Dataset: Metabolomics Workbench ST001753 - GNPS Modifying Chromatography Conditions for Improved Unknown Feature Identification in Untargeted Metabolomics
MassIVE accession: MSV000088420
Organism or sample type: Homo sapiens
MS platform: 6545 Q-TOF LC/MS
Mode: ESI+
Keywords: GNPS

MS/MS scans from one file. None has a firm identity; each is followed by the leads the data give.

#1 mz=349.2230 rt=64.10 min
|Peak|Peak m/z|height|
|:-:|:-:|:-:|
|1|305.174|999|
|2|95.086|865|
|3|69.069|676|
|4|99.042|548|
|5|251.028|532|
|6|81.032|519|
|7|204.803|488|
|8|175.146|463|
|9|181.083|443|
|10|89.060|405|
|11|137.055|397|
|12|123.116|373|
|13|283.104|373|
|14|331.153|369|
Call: Fragments with one fitting formula: 123.116 C9H15+, 95.086 C7H11+, 89.060 C4H9O2+, 69.069 C5H9+.

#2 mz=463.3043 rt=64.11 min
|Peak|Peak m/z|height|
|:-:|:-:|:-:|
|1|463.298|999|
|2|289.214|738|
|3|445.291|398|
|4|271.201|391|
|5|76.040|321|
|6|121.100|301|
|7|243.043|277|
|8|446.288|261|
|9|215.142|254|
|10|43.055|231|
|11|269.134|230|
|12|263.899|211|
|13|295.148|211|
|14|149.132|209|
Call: Tentative formulas, best first: C22H43N2O8+, score 0.13. Mass differences fit H2O to 445.291. Fragments with one fitting formula: 76.040 C2H6NO2+, 43.055 C3H7+.

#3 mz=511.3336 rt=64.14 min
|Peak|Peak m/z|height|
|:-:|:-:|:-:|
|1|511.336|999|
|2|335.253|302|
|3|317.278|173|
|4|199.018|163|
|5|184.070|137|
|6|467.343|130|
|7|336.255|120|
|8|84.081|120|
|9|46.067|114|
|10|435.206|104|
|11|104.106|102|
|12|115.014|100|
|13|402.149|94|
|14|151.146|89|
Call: Mass differences fit CO2 to 467.343. Fragments with one fitting formula: 104.106 C5H14NO+, 84.081 C5H10N+.

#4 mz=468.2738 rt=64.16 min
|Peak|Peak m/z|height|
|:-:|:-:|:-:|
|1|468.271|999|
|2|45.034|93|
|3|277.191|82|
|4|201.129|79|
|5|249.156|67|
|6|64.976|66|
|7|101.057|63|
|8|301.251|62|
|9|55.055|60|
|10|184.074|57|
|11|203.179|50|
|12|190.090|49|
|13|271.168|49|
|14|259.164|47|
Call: Fragments with one fitting formula: 55.055 C4H7+, 45.034 C2H5O+.

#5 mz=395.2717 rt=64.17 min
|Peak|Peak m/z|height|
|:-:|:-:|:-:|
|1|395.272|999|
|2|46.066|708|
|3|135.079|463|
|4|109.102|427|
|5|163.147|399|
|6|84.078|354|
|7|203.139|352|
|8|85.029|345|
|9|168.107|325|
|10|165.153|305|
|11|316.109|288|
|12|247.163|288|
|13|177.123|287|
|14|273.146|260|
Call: Fragments with one fitting formula: 109.102 C8H13+, 85.029 C4H5O2+, 46.066 C2H8N+.

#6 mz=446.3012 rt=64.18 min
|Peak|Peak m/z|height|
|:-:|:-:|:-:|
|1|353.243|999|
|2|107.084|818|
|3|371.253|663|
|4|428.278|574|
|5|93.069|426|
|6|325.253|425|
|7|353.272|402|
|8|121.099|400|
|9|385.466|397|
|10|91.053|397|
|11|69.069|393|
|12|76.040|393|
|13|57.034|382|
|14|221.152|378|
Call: Tentative formulas, best first: C25H40N3O4+, score 0.34. Fragments with one fitting formula: 93.069 C7H9+, 76.040 C2H6NO2+, 69.069 C5H9+, 57.034 C3H5O+.

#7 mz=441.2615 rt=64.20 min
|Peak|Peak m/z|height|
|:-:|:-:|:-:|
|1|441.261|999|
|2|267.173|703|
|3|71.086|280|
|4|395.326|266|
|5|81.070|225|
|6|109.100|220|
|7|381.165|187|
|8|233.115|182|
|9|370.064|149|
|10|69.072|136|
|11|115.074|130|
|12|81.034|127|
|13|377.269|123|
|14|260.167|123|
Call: Fragments with one fitting formula: 109.100 C8H13+, 81.070 C6H9+, 81.034 C5H5O+, 71.086 C5H11+.

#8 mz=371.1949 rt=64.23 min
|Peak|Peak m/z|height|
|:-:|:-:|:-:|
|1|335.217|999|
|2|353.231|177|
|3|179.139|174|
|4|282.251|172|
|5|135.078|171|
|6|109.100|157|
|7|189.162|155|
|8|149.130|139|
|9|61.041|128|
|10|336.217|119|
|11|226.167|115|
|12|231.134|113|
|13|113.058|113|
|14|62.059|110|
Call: Mass differences fit HCl to 335.217. Fragments with one fitting formula: 62.059 C2H8NO+.

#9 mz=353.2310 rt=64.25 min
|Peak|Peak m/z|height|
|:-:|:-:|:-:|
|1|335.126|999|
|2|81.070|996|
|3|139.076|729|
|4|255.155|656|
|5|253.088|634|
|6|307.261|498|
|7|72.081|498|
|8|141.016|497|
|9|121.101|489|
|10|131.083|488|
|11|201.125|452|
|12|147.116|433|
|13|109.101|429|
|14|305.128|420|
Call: Best ion formula, uncertain: C20H33O5+. Some main peaks are unassigned, so the spectrum may be mixed.

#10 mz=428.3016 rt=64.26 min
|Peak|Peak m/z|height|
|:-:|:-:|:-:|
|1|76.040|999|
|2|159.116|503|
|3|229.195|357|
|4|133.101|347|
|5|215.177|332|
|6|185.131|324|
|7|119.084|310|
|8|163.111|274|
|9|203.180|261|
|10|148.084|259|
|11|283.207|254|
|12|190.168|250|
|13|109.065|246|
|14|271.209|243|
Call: Fragments with one fitting formula: 133.101 C10H13+, 109.065 C7H9O+, 76.040 C2H6NO2+.

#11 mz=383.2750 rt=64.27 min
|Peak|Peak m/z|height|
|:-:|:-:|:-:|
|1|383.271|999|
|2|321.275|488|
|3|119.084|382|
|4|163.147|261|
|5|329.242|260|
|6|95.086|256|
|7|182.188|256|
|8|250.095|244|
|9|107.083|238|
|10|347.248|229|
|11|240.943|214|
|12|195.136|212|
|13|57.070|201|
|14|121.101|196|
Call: Mass differences fit 3 H2O to 329.242. Fragments with one fitting formula: 121.101 C9H13+, 95.086 C7H11+, 57.070 C4H9+.

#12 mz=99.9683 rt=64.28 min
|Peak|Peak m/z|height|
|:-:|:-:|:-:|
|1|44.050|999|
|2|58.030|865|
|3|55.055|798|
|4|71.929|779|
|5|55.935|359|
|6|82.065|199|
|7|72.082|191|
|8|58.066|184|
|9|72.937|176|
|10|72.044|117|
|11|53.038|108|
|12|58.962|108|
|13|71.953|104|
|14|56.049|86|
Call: Unknown.

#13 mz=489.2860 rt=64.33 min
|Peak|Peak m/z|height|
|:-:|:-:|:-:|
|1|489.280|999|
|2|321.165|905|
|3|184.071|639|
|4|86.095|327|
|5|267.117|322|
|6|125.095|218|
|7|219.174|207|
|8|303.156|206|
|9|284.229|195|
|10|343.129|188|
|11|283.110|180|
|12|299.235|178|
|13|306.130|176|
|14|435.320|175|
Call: Not annotated.

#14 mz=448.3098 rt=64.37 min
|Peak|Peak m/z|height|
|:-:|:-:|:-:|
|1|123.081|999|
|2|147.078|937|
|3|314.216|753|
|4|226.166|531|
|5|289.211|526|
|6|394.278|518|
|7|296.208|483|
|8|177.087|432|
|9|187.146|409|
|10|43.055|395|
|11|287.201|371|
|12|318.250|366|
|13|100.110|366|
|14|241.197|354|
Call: Mass differences fit 3 H2O to 394.278. Fragments with one fitting formula: 123.081 C8H11O+, 43.055 C3H7+.

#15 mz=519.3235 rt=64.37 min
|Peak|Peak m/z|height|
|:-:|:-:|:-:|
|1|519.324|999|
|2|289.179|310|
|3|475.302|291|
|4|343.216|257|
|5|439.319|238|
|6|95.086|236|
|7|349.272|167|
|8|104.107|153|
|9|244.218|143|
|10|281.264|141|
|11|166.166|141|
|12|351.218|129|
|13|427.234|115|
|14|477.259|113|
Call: Fragments with one fitting formula: 104.107 C5H14NO+, 95.086 C7H11+.

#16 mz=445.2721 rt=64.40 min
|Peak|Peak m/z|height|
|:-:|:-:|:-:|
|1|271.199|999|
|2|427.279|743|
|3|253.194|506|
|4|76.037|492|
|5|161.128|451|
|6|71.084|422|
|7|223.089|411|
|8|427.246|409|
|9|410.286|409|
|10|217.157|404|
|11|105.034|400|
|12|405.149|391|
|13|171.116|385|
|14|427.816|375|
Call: Fragments with one fitting formula: 171.116 C13H15+.

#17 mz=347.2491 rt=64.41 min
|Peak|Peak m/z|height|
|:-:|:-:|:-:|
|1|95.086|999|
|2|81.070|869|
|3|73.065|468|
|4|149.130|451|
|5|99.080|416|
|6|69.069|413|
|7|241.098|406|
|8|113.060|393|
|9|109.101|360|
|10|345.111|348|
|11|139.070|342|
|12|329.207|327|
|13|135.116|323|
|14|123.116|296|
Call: Fragments with one fitting formula: 135.116 C10H15+, 123.116 C9H15+, 109.101 C8H13+, 95.086 C7H11+, 81.070 C6H9+, 73.065 C4H9O+, 69.069 C5H9+.

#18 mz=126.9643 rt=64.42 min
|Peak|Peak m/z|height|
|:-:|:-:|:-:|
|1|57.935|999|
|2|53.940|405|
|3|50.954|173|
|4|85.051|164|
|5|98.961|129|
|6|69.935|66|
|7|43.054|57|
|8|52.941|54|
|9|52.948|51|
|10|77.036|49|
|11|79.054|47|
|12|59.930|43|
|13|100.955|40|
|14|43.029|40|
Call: Likely inorganic or metal-containing ion.

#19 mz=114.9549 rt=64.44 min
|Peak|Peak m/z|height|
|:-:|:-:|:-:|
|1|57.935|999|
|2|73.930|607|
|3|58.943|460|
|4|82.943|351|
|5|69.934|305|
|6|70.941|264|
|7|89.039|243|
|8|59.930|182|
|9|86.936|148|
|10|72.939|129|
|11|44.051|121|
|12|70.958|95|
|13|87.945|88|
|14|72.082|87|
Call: Likely inorganic or metal-containing ion.

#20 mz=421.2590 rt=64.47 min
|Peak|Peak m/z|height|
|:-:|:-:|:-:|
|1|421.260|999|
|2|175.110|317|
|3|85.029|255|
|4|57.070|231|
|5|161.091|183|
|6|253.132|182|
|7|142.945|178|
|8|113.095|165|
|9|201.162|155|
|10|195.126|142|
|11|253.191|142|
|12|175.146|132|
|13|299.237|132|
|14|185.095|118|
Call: Fragments: 85.029 C4H5O2+, 57.070 C4H9+. Best ion formula, uncertain: C24H37O6+.

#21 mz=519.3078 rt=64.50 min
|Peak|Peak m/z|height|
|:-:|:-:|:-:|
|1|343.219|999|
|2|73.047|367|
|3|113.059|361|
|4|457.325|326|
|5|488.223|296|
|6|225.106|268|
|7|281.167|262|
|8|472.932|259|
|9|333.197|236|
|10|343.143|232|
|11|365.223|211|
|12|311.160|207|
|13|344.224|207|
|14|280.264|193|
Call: No annotation.

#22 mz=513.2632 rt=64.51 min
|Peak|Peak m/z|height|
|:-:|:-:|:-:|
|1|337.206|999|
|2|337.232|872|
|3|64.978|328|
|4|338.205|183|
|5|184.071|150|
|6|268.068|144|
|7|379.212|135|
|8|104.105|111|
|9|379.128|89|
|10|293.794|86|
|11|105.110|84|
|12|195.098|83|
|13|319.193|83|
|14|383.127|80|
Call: Mass differences fit C6H8O6 to 337.232.

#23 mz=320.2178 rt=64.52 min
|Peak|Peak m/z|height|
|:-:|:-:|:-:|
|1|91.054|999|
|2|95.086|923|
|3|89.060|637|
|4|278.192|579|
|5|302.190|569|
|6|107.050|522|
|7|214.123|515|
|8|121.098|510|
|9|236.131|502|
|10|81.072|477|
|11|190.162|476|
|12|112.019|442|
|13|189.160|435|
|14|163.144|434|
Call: Tentative formulas, best first: C14H30N3O5+, score 0.39. Fragments with one fitting formula: 107.050 C7H7O+, 95.086 C7H11+, 91.054 C7H7+, 89.060 C4H9O2+.

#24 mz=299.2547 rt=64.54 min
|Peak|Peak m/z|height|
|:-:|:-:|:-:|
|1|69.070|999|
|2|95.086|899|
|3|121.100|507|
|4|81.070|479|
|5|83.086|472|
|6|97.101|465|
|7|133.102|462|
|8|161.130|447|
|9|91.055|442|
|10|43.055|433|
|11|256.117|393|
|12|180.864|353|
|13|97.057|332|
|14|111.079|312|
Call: Fragments with one fitting formula: 97.101 C7H13+, 95.086 C7H11+, 91.055 C7H7+, 83.086 C6H11+, 81.070 C6H9+, 69.070 C5H9+, 43.055 C3H7+.

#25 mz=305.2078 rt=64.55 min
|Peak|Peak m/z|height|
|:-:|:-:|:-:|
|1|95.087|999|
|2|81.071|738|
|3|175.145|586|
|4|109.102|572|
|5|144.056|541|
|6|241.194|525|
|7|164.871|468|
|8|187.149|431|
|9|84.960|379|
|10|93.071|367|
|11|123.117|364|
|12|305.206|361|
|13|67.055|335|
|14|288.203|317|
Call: Fragments with one fitting formula: 123.117 C9H15+, 109.102 C8H13+, 67.055 C5H7+.

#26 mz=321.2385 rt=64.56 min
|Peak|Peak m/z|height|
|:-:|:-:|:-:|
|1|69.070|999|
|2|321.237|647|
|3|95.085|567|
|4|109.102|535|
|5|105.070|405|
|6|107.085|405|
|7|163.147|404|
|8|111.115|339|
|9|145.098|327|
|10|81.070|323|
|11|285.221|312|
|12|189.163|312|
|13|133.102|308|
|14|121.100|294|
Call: Fragments with one fitting formula: 133.102 C10H13+, 109.102 C8H13+, 107.085 C8H11+, 105.070 C8H9+, 81.070 C6H9+, 69.070 C5H9+.

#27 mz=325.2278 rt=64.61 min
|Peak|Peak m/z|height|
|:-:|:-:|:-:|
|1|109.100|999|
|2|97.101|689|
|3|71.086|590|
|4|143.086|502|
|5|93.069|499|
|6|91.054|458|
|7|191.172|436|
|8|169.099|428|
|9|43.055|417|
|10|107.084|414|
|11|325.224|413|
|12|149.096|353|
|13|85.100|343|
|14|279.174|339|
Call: Tentative formulas, best first: C21H29N2O+, score 0.56. Assuming C21H29N2O+: peaks explained: 143.086 C11H11+, 109.100 C8H13+, 97.101 C7H13+, 93.069 C7H9+, 91.054 C7H7+, 71.086 C5H11+.

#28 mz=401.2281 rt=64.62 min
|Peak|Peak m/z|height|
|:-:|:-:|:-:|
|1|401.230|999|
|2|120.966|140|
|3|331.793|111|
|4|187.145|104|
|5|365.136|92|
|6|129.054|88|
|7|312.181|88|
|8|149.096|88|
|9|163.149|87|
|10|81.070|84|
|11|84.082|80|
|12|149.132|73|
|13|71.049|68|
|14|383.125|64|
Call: Fragments with one fitting formula: 149.132 C11H17+, 84.082 C5H10N+, 81.070 C6H9+.

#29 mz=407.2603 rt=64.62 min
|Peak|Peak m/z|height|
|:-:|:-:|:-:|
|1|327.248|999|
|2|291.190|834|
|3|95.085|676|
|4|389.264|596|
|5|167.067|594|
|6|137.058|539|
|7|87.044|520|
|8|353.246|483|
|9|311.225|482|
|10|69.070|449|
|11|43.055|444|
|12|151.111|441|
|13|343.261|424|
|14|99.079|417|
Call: Fragments with one fitting formula: 95.085 C7H11+, 87.044 C4H7O2+, 69.070 C5H9+, 43.055 C3H7+.
